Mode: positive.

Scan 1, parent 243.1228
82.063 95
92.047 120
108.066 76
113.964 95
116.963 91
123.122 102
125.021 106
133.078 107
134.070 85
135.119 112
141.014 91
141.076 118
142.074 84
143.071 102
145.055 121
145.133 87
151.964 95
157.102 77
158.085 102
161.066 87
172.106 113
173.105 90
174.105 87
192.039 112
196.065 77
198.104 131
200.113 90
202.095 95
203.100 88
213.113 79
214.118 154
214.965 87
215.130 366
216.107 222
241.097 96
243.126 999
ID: Ion formula probably C13H15N4O+. A better scan would help confirm this. It comes off at 39 s.

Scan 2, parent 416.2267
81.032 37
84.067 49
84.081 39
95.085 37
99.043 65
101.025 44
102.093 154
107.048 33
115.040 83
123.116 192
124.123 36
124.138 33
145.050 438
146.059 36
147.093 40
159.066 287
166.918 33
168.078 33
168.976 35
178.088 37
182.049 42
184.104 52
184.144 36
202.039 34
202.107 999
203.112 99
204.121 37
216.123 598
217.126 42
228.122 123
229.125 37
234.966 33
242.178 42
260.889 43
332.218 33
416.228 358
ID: C20H34NO8+; most likely C20H33NO8 as [M+H]+. No structure assigned. Estimated probability 0.90. It comes off at 176 s.
Fragment ions: m/z 99.043 C5H7O2+; m/z 101.025 C4H5O3+; m/z 102.093 C5H12NO+; m/z 115.040 C5H7O3+; m/z 123.116 C9H15+; m/z 145.050 C6H9O4+; m/z 159.066 C7H11O4+; m/z 202.107 C9H16NO4+; m/z 216.123 C10H18NO4+; m/z 228.122 C11H18NO4+; m/z 416.228 C20H34NO8+ precursor
Candidates for C20H33NO8 [M+H]+, with the chance of each: 0.21 COC(=O)CCC(=O)OC1CC(C)(C)N(CCOC(=O)CCC(=O)O)C(C)(C)C1 (in silico); 0.79 other

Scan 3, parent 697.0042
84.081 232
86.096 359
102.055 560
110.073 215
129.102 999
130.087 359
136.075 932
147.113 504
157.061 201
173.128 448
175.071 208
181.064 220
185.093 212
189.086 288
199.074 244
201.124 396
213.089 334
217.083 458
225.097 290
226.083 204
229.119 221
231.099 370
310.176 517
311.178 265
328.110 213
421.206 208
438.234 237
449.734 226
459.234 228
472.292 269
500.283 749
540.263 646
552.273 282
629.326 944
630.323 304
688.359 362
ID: Small ions: 102.055 C4H8NO2+, 86.096 C5H12N+, 84.081 C5H10N+. No confident formula. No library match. It comes off at 194 s.

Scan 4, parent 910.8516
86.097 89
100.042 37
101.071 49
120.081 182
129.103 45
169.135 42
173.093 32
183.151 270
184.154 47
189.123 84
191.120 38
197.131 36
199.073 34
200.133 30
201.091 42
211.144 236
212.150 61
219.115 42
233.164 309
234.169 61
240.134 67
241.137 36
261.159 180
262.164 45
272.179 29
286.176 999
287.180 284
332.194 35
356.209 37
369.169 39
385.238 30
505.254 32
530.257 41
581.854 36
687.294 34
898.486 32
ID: Small ions: 120.081 C8H10N+, 86.097 C5H12N+. No confident formula. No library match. It comes off at 221 s.

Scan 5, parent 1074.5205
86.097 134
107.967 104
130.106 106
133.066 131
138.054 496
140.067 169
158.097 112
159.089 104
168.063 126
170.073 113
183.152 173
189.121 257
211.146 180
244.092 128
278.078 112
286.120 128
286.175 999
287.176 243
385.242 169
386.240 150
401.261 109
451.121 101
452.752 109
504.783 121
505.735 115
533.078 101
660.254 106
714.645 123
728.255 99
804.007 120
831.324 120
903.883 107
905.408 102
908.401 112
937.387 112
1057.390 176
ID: Small ions: 158.097 C11H12N+, 86.097 C5H12N+. No confident formula. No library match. It comes off at 226 s.

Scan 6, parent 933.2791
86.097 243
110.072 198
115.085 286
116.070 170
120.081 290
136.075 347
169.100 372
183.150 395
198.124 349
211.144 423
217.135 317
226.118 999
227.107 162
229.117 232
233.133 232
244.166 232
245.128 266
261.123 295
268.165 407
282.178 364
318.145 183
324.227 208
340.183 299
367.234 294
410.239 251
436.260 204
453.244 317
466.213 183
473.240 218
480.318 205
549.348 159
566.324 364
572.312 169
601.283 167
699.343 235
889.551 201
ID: Small ions: 116.070 C5H10NO2+, 86.097 C5H12N+. No confident formula. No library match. It comes off at 281 s.

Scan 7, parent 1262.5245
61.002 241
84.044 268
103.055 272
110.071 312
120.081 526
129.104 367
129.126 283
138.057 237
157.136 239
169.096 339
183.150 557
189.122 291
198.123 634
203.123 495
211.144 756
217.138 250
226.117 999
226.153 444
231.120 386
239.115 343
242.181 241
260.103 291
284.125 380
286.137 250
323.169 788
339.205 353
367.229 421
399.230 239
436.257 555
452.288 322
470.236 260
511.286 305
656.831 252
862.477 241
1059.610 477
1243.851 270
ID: Small ions: 129.104 C6H13N2O+, 103.055 C8H7+. No confident formula. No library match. It comes off at 300 s.

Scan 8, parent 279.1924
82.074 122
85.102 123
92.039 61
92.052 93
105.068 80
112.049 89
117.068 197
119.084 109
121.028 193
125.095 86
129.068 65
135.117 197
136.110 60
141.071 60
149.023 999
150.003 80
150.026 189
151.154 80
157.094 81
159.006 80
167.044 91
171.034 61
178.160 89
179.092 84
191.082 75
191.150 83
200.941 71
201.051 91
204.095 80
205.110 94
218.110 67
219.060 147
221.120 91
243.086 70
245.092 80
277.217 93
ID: Small ions: 112.049 C4H6N3O+, 85.102 C6H13+. No confident formula. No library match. It comes off at 449 s.

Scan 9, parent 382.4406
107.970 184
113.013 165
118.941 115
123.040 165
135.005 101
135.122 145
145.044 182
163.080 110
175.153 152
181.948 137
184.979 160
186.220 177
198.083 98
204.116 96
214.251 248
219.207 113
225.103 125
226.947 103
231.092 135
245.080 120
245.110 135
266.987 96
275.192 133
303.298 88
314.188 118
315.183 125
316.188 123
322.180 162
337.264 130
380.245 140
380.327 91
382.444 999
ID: Ion formula probably C26H56N+. Much of the strong signal is not assigned to this ion. It comes off at 830 s.

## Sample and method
Species: Homo sapiens
Mass spectrometer: maXis
This injection: method: RPLC positive mode, maXis impact HD; material: breast milk
Study: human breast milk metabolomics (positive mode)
Keywords: breast milk, prenatal, drugs
